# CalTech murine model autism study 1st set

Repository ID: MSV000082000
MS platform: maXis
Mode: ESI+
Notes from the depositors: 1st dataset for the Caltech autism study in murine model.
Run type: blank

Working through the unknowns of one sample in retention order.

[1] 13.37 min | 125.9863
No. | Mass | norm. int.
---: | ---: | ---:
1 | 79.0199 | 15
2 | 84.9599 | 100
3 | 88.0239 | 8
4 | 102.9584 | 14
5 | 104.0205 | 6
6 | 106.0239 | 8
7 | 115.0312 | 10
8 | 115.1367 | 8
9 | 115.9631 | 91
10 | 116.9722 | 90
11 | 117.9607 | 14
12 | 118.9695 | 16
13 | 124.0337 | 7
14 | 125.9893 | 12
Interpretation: Reads as inorganic or metal-containing ion. (p = 0.80)

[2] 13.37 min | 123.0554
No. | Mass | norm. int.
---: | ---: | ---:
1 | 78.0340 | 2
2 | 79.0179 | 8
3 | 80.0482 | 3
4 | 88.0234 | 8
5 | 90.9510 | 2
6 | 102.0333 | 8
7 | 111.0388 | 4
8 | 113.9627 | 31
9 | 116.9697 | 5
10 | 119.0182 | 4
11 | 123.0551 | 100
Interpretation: Ion formula C6H7N2O+; adduct and structure open. A better scan would help confirm this.

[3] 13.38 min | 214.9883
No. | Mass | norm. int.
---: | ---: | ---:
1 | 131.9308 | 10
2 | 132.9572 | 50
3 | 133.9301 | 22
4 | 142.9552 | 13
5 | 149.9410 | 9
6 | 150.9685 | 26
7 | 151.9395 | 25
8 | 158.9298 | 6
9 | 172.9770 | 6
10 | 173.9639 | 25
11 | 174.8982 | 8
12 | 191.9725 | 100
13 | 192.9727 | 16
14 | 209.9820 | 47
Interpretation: Reads as inorganic or metal-containing ion. A better scan would help confirm this. (p = 0.78)
